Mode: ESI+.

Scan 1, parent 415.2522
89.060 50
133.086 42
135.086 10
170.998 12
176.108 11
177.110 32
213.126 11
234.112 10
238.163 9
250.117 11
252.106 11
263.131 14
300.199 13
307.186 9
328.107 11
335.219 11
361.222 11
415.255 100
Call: Likely Nonaethylene glycol, OCCOCCOCCOCCOCCOCCOCCOCCOCCO (C18H38O10, [M+H]+). RT 155 s.

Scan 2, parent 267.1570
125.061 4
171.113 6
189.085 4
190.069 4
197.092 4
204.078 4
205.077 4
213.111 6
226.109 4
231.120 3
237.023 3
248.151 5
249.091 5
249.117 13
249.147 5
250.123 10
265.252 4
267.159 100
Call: Ion formula probably C15H23O4+. A better scan would help confirm this. RT 155 s.

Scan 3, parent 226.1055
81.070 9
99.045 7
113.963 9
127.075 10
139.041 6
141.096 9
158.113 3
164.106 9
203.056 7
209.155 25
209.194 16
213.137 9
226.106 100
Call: Ion formula C9H17NNaO4+; adduct and structure open. Another ion of the same compound would help confirm this. RT 156 s.

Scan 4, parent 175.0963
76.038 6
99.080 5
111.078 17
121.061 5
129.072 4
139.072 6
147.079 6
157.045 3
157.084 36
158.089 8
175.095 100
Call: Ion formula C8H15O4+; adduct and structure open. A better scan would help confirm this. RT 158 s.

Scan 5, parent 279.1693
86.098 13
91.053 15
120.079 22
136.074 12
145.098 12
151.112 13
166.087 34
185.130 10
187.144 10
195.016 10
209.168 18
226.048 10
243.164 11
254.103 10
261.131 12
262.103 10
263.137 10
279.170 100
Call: Ion formula C15H23N2O3+; adduct and structure open. A better scan would help confirm this. RT 161 s.

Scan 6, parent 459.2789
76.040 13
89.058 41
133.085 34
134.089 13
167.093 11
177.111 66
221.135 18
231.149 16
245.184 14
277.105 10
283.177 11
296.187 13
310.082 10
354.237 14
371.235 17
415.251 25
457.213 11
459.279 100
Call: Likely decaethylene glycol, OCCOCCOCCOCCOCCOCCOCCOCCOCCOCCO (C20H42O11, [M+H]+). RT 161 s.

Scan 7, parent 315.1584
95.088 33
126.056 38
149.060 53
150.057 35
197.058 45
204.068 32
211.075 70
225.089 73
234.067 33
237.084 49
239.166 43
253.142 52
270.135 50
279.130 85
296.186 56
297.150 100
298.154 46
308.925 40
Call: Ion formula C19H23O4+; adduct and structure open. Much of the strong signal is not assigned to this ion. RT 164 s.

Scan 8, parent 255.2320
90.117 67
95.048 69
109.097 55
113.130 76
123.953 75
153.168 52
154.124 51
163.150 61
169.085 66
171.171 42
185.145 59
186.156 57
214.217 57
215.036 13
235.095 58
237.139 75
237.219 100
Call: Ion C16H31O2+, likely [M+H]+ of C16H30O2; structure open. RT 164 s.

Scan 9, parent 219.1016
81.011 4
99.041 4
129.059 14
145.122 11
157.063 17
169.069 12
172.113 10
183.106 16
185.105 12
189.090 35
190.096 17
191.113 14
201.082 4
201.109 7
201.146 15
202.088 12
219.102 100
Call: Ion formula C13H15O3+; adduct and structure open. A better scan would help confirm this. RT 164 s.

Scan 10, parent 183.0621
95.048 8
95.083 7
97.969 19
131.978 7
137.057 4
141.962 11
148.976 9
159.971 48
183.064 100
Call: Reads as inorganic or metal-containing ion. RT 165 s.

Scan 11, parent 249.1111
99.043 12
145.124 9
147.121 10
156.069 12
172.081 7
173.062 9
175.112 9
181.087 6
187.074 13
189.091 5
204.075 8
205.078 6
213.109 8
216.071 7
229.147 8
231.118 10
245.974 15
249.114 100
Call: Neutral losses: C2H4O2 to 189.091, C2H2O3 to 175.112. RT 165 s.

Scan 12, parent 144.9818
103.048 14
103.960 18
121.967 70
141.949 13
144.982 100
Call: Ion formula probably C2H7ClO3P+. Much of the strong signal is not assigned to this ion. RT 166 s.

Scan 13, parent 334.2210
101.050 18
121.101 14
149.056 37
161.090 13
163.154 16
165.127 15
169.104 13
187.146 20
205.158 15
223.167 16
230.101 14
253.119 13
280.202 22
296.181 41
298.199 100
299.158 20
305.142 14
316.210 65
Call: Neutral losses: H2O to 316.210, 2 H2O to 298.199. By mass alone: 163.154 C6H19N4O+, 121.101 C9H13+. RT 166 s.

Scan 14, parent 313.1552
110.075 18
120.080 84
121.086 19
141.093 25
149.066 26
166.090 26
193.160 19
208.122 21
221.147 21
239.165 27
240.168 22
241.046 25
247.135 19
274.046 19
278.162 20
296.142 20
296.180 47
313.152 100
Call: Ion formula C18H21N2O3+; adduct and structure open. A better scan would help confirm this. RT 168 s.

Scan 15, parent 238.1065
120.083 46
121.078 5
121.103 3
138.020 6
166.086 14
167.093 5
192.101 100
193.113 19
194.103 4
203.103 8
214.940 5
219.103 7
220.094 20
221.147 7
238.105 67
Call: Ion C12H16NO4+, likely [M+H]+ of C12H15NO4; structure open. A better scan would help confirm this. RT 169 s.
Possible structures for C12H15NO4 [M+H]+ (probability): N-lactoyl-phenylalanine, CC(O)C(=O)NC(Cc1ccccc1)C(=O)O 0.35 | 2-[(2-methoxyacetyl)amino]-3-phenylpropanoic acid, COCC(=O)NC(Cc1ccccc1)C(=O)O 0.04 | something else 0.61
Annotated peaks: 238.105 C12H16NO4+ precursor | 192.101 C11H14NO2+ (CH2O2 lost) | 166.086 C9H12NO2+ (C3H4O2 lost) | 138.020 C6H4NO3+ (C6H12O lost)

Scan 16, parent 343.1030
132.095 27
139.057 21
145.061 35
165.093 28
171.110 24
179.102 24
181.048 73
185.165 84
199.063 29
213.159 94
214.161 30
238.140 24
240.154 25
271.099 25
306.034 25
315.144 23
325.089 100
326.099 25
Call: Ion formula probably C15H19O9+. A better scan would help confirm this. Much of the strong signal is not assigned to this ion. RT 173 s.

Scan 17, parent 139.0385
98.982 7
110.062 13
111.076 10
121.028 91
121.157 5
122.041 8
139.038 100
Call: [M+H]+ of C7H6O3; best candidate, uncertain: Salicylic acid, O=C(O)c1ccccc1O. RT 175 s.
Possible structures for C7H6O3 [M+H]+ (probability): Salicylic acid, O=C(O)c1ccccc1O 0.52 | something else 0.48
Annotated peaks: 139.038 C7H7O3+ precursor | 121.028 C7H5O2+ (H2O lost)

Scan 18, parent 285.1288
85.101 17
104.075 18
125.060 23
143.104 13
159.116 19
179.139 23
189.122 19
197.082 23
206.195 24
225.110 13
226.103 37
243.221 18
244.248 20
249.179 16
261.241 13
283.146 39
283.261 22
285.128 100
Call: Ion formula C12H22NaO6+; adduct and structure open. Another ion of the same compound would help confirm this. RT 175 s.

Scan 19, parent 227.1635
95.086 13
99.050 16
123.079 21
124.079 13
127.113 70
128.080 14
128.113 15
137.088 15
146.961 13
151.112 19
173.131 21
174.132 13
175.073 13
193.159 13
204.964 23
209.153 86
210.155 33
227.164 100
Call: Ion C13H23O3+, likely [M+H]+ of C13H22O3; structure open. RT 179 s.

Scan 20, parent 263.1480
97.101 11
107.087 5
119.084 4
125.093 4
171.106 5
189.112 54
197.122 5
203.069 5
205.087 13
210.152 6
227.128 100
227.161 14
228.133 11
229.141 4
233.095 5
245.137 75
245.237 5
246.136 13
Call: Ion C12H23O6+, likely [M+H]+ of C12H22O6; structure open. Likely class: Hydroxy acids and derivatives. A better scan would help confirm this. RT 179 s.
Annotated peaks: 245.137 C12H21O5+ (H2O lost) | 227.128 C12H19O4+ (2 H2O lost) | 189.112 C9H17O4+ (C3H6O2 lost) | 97.101 C7H13+ (C5H10O6 lost)

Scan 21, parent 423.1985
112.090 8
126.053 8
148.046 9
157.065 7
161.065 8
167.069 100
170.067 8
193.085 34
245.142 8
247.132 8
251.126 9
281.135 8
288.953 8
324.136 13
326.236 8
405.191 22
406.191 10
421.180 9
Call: Ion formula probably C22H31O8+. RT 179 s.
Possible structures for C22H30O8 [M+H]+ (probability): 5,5'-Dimethoxysecoisolariciresinol, COc1cc(CC(CO)C(CO)Cc2cc(OC)c(O)c(OC)c2)cc(OC)c1O 0.20 | something else 0.80
Annotated peaks: 405.191 C22H29O7+ (H2O lost) | 251.126 C14H19O4+ (C8H12O4 lost) | 247.132 C15H19O3+ (C7H12O5 lost) | 193.085 C11H13O3+ | 167.069 C9H11O3+ | 157.065 C11H9O+

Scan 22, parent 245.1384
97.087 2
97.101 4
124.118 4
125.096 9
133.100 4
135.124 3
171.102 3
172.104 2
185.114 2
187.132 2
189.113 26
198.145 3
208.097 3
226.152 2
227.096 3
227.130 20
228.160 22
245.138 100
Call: Ion formula probably C12H21O5+. A better scan would help confirm this. RT 180 s.

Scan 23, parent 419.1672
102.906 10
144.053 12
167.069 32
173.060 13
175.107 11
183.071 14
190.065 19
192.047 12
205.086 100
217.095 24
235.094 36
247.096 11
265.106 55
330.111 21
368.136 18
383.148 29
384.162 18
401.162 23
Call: Tentatively syringaresinol, COc1cc(C2OCC3C(c4cc(OC)c(O)c(OC)c4)OCC23)cc(OC)c1O or a related isomer (C22H26O8, [M+H]+). Likely class: Furanoid lignans. RT 182 s.
Possible structures (probability): syringaresinol, COc1cc(C2OCC3C(c4cc(OC)c(O)c(OC)c4)OCC23)cc(OC)c1O as [M+H]+ 0.34 | COc1cc(C2OC(c3cc(OC)c(O)c(OC)c3)C(CO)C2CO)cc(OC)c1O as [M+H-H2O]+ 0.04 | something else 0.62
Annotated peaks: 383.148 C22H23O6+ (2 H2O lost) | 265.106 C14H17O5+ (C8H10O3 lost) | 247.096 C14H15O4+ (C8H12O4 lost) | 235.094 C13H15O4+ (C9H12O4 lost) | 205.086 C12H13O3+ | 173.060 C11H9O2+ | 167.069 C9H11O3+

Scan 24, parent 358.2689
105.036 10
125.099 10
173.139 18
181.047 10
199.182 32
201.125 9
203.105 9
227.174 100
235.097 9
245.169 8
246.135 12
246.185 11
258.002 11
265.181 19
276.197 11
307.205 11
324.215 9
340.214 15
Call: Ion formula probably C18H36N3O4+. RT 183 s.
Possible structures for C18H35N3O4 [M+H]+ (probability): Leu-leu-leu, CC(C)CC(N)C(=O)NC(CC(C)C)C(=O)NC(CC(C)C)C(=O)O 0.14 | Ile-Ile-Ile, CCC(C)C(N)C(=O)NC(C(=O)NC(C(=O)O)C(C)CC)C(C)CC 0.06 | CCC(C)C(N)C(=O)NC(C(=O)NC(CC(C)=O)CC(C)C)C(C)O 0.04 | something else 0.76
Annotated peaks: 276.197 C17H26NO2+ (CH10N2O2 lost) | 265.181 C16H25O3+ (C2H11N3O lost) | 246.185 C16H24NO+ (C2H12N2O3 lost) | 227.174 C12H23N2O2+ (C6H13NO2 lost) | 199.182 C11H23N2O+ (C7H13NO3 lost)

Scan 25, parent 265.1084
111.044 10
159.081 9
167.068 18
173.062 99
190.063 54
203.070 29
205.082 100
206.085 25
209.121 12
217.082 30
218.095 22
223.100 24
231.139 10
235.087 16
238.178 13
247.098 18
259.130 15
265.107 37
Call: Ion formula C14H17O5+; adduct and structure open. A better scan would help confirm this. Much of the strong signal is not assigned to this ion. RT 185 s.

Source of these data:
Sample origin: Homo sapiens
Instrument: maXis
Preparation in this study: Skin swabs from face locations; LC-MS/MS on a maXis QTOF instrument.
Time: day 14, 88 hours after use
Treatment: Colgate facial cleanser
Material: facial skin swab
Dataset: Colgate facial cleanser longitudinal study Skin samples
Tags: Facial cleanser, skin, temporal
